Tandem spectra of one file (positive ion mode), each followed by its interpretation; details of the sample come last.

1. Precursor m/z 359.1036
86.0959	9	C5H12N+
88.0210	15	C3H6NS+
124.0750	7	C7H10NO+
132.0471	27	C5H10NOS+
142.0856	23	C7H12NO2+
159.0581	24	C6H11N2OS+
175.0533	9	C6H11N2O2S+
184.0965	21	C9H14NO3+
243.1158	19
261.1263	100	C11H21N2O3S+ (loss of H3PO4)
Call: [M+H]+ of C11H23N2O7PS; best candidate, uncertain: Phosphopantetheine, CC(C)(COP(=O)(O)O)C(O)C(=O)NCCC(=O)NCCS. Class: Organic phosphoric acids and derivatives. Confidence 0.68. RT = 116 s.
Possible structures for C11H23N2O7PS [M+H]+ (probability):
  Phosphopantetheine, CC(C)(COP(=O)(O)O)C(O)C(=O)NCCC(=O)NCCS: 0.68
  something else: 0.32

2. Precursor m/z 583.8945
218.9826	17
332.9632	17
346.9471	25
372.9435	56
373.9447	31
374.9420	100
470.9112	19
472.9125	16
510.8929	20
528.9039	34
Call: Reads as inorganic or metal-containing ion. Confidence 0.80. RT = 90 s

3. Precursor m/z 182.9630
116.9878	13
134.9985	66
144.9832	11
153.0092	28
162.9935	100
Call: Tentative composition C11ClO+. Another ion of the same compound would help confirm this. Some main peaks are unassigned, so the spectrum may be mixed. RT = 90 s

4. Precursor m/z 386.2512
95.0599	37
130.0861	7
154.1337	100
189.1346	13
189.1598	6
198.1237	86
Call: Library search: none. Ranked ion formulas (unconfirmed): C16H32N7O4+, score 0.09. Fragments with one fitting formula: 154.1337 C8H16N3+, 130.0861 C6H12NO2+, 95.0599 C5H7N2+. RT = 99 s

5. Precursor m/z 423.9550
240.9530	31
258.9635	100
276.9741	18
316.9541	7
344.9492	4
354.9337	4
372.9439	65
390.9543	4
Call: Reads as inorganic or metal-containing ion. Confidence 0.80. RT = 91 s

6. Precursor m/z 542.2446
113.0590	5	C6H9O2+
118.0856	100	C5H12NO2+
131.0698	35	C6H11O3+
136.0750	4	C8H10NO+
145.0489	7	C6H9O4+
165.0541	15	C9H9O3+
182.0808	5	C9H12NO3+
Call: Tentative composition C22H40NO14+. Confidence 0.53. RT = 113 s

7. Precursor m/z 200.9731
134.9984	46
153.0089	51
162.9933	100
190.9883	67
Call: Reads as calcium adduct ion (CaC8H3NO3+). Confidence 0.88. RT = 90 s

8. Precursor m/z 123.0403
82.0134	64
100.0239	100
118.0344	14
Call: Reads as magnesium adduct ion (MgC4H7N2O+). Confidence 0.86. RT = 91 s

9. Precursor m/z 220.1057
133.0367	19	C5H6N2NaO+ (loss of C4H9NO)
138.1021	11	C7H12N3+ (loss of C2H3NaO2)
146.0684	100	C6H9N3Na+ (loss of C3H6O2)
Call: [M+Na]+ of C9H15N3O2; best candidate, uncertain: Hercynine, C[N+](C)(C)C(Cc1cnc[nH]1)C(=O)[O-]. Class: Carboxylic acids and derivatives. Confidence 0.56. RT = 99 s.
Possible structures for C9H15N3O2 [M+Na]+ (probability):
  Hercynine, C[N+](C)(C)C(Cc1cnc[nH]1)C(=O)[O-]: 0.56
  something else: 0.44

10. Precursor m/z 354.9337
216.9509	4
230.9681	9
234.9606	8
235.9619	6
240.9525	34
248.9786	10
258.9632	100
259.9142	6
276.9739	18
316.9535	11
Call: Reads as inorganic or metal-containing ion. Confidence 0.80. RT = 92 s

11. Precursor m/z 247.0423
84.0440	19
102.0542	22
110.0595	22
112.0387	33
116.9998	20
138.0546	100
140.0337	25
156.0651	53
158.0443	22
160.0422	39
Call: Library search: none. No formula scored well. Fragments with one fitting formula: 140.0337 C6H6NO3+, 112.0387 C5H6NO2+, 84.0440 C4H6NO+. Often a marker: 84.0440 (glutamate or glutamine fragment); isomers are possible. RT = 116 s

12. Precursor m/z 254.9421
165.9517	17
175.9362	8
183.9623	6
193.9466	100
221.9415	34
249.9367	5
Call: Reads as inorganic or metal-containing ion. Confidence 0.80. RT = 92 s

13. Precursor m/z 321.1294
86.0962	8	C5H12N+
102.0548	12	C4H8NO2+
114.0546	9	C5H8NO2+
130.0492	44	C5H8NO3+
146.0803	7	C6H12NO3+
158.0808	25	C7H12NO3+
186.0756	100	C8H12NO4+
200.0794	6
204.0868	25
244.2913	5
Call: Ion C12H21N2O8+, likely [M+H]+ of C12H20N2O8; structure open. Class: Carboxylic acids and derivatives. Confidence 0.70. RT = 115 s

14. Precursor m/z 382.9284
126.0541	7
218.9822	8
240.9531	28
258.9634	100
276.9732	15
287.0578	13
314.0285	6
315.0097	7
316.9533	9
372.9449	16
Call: Reads as inorganic or metal-containing ion. Confidence 0.80. RT = 93 s

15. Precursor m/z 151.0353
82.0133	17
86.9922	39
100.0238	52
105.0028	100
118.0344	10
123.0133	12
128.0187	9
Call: Reads as magnesium adduct ion (MgC5H7N2O2+). Confidence 0.59. RT = 92 s

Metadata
Sample origin: Sorghum bicolor
Acquired on: Orbitrap Fusion
Run details: material: root; method: HSS T3 reversed-phase LC, positive ESI, Orbitrap Fusion; strain: accession PI29
Project: Sorghum Root Metabolomics
